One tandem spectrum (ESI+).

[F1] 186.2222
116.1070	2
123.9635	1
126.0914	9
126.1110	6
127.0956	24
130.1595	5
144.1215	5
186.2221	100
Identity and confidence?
Best ion formula, uncertain: C12H28N+. RT 121 s. Energy setting: 30.

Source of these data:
Species: Homo sapiens
Mass spectrometer: Thermo Q Exactive Plus Orbitrap
Study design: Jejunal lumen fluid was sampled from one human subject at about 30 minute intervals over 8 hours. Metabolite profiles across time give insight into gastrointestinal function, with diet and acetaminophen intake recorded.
Method: HILIC, positive mode
Material: jejunum lumen supernatant
Time: time point 9
Sample: factor: Time point 9
Project: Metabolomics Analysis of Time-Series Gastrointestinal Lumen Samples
